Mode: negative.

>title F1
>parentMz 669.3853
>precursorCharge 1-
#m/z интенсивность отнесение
327.2505 1
461.3597 14
463.4626 2
487.4139 1
489.4383 3
505.3923 2
507.2803 100 C24H43O11- loss of C11H14O
525.1740 2
549.4238 1
567.0776 2
583.0825 1
608.9579 3
651.4163 2
END
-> Ion formula probably C35H57O12-. Estimated probability 0.71. Retention 59.1 min. Energy setting: 35.
Structure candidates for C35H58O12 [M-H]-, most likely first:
  Pentamycin, CCCCCC(O)C1C(=O)OC(C)C(O)C=CC=CC=CC=CC=C(C)C(O)C(O)C(O)CC(O)CC(O)CC(O)CC(O)CC1O 0.44
  none of these 0.56

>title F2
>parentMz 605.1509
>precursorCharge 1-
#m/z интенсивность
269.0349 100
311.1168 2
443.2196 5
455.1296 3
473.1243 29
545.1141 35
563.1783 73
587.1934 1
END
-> Ion formula C28H29O15-; adduct and structure open. A better scan would help confirm this. Some main peaks are unassigned, so the spectrum may be mixed. Retention 59.4 min. Energy setting: 35.

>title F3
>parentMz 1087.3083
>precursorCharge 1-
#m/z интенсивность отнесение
453.1555 8 C25H25O8-
469.1786 11 C15H33O16-
616.9845 28
635.2510 9 C35H39O11-
717.1468 27 C36H29O16-
761.1075 57 C29H29O24-
779.1432 36 C37H31O19-
820.9888 9
923.1763 100
942.4631 9
943.2217 25
985.2979 10
1043.0590 9
1069.3000 48 C54H53O23- loss of H2O
END
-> Ion formula probably C54H55O24-. A better scan would help confirm this. Estimated probability 0.76. Retention 59.4 min. Energy setting: 35.

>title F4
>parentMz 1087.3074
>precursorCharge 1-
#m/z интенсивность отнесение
327.2157 6
451.2635 5 C32H35O2-
469.2147 17
471.1872 5 C22H31O11-
615.0249 5 C26H15O18-
617.0031 10 C25H13O19-
717.2271 75 C31H41O19-
761.1903 100
779.2216 21 C39H39O17-
899.4873 6
923.2275 66 C44H43O22- loss of C10H12O2
943.0619 16
1068.5452 6
1069.3420 11
END
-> Ion formula probably C54H55O24-. Estimated probability 0.57. Retention 60.5 min. Energy setting: 35.

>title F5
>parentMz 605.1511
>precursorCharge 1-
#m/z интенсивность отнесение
269.0398 100
270.0590 1
311.0959 4
443.2454 6
455.2914 3
473.1262 34 C27H21O8- loss of CH8O7
545.1908 33
563.1629 70
583.2007 3
587.1395 2
END
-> Ion formula probably C28H29O15-. Estimated probability 0.68. Retention 60.6 min. Energy setting: 35.

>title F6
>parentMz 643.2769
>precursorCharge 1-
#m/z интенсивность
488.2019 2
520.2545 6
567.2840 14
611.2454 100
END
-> Ion formula probably C35H39N4O8-. A better scan would help confirm this. Retention 60.6 min. Energy setting: 35.

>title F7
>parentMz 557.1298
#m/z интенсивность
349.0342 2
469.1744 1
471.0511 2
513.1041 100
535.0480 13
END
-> Ranked ion formulas (unconfirmed): C27H25O13-, score 0.65. If right, neutral C27H26O13, [M-H]-. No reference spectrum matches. Retention 60.7 min. Energy setting: 35.

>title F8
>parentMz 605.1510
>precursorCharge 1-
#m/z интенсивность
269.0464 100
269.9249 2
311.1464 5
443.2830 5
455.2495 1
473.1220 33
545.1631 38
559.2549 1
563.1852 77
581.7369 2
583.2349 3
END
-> Ion formula probably C28H29O15-. Retention 61.1 min. Energy setting: 35.

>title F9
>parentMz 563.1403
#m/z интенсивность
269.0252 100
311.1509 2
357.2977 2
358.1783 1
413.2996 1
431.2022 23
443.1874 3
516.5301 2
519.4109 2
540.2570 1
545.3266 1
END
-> Tentatively Apiin, O=c1cc(-c2ccc(O)cc2)oc2cc(OC3OC(CO)C(O)C(O)C3OC3OCC(O)(CO)C3O)cc(O)c12 or a related isomer (C26H28O14, [M-H]-). Estimated probability 0.64. Retention 61.2 min. Energy setting: 35.
Structure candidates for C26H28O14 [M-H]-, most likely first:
  Apiin, O=c1cc(-c2ccc(O)cc2)oc2cc(OC3OC(CO)C(O)C(O)C3OC3OCC(O)(CO)C3O)cc(O)c12 0.10
  none of these 0.90

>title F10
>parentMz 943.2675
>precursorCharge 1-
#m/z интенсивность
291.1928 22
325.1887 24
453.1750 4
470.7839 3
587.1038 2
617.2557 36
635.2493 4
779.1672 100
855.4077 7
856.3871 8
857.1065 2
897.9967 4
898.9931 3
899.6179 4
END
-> Ion formula probably C48H47O20-. A better scan would help confirm this. Retention 61.4 min. Energy setting: 35.

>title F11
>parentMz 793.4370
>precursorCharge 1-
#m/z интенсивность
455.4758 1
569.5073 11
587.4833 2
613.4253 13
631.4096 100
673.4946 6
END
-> Ion formula C42H65O14-; adduct and structure open. A better scan would help confirm this. Retention 61.7 min. Energy setting: 35.

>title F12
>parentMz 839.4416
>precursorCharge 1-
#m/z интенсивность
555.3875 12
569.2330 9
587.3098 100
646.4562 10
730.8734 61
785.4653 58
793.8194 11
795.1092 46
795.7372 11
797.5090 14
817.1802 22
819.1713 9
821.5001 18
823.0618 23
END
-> Ion formula probably C43H67O16-. Some main peaks are unassigned, so the spectrum may be mixed. Retention 61.8 min. Energy setting: 35.

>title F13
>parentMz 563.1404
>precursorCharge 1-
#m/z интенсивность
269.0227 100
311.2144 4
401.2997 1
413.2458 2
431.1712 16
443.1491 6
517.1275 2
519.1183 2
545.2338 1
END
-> Ion formula probably C26H27O14-. This ion alone may not settle the call. Retention 61.8 min. Energy setting: 35.

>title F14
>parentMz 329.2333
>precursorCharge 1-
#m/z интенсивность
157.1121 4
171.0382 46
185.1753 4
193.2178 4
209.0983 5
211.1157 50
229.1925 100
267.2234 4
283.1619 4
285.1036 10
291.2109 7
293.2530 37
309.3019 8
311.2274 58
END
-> Ion formula probably C18H33O5-. A better scan would help confirm this. Some main peaks are unassigned, so the spectrum may be mixed. Retention 62.1 min. Energy setting: 35.

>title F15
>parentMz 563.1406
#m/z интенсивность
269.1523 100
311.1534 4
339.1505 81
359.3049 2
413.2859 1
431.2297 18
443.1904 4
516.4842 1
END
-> Ion formula probably C26H27O14-. A better scan would help confirm this. Retention 62.6 min. Energy setting: 35.

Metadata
Listed for the study as a whole: Petroselinum crispum, blank sample
MS platform: LTQ-FT (Thermo Fisher Scientific)
Run details: organism: Petroselinum crispum; tissue: shoot; cultivar: Paramount; treatment: greenhouse grown, 34S labeled
Study: LC-MS analysis of parsley
Accession: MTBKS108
